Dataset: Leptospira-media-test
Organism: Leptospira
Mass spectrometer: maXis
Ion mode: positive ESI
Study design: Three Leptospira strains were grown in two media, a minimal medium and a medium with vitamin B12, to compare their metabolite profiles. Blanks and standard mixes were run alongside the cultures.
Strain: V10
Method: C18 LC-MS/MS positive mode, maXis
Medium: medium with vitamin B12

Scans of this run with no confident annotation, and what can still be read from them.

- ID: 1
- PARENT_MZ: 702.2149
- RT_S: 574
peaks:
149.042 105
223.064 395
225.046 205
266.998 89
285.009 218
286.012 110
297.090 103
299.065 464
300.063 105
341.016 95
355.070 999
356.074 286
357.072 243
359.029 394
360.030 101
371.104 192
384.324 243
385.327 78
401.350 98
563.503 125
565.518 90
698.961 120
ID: Reads as siloxane background ion. Confidence 0.95.

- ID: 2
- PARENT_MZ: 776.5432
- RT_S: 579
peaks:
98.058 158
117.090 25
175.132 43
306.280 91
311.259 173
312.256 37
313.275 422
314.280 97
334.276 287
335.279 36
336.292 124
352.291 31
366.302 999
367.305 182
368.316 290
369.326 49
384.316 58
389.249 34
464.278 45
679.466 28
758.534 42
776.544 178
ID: Tentatively CCCCCCCCCC=CCCCCCCCC(=O)NC(COP(=O)(O)OCC(O)COC(=O)CCCCCCCCCCCCCCC)C(=O)O or a related isomer (C41H78NO10P, [M+H]+). Class: Glycerophospholipids. Confidence 0.55.
Peaks:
  175.132 C9H19O3+
  306.280 C20H36NO+
  311.259 C19H35O3+
  313.275 C19H37O3+
  334.276 C21H36NO2+
  366.302 C22H40NO3+
  368.316 C22H42NO3+
  464.278 C22H43NO7P+
  758.534 C41H77NO9P+ loss of H2O
  776.544 precursor
Ranked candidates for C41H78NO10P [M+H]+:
  CCCCCCCCCC=CCCCCCCCC(=O)NC(COP(=O)(O)OCC(O)COC(=O)CCCCCCCCCCCCCCC)C(=O)O 0.55
  other 0.45

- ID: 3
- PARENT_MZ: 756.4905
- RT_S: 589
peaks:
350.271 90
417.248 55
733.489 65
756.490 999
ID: Ion formula probably C40H70NO12+. Confidence 0.54.
Peaks:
  350.271 C21H36NO3+
  417.248 C21H37O8+
  756.490 precursor
Ranked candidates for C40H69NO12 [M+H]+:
  Mitemcinal, CCC1OC(=O)C(C)C(OC2CC(C)(OC)C(O)C(C)O2)C(C)C(OC2OC(C)CC(N(C)C(C)C)C2O)C2(C)CC(C)=C(O2)C(C)C(=O)C1(C)OC 0.39
  other 0.61
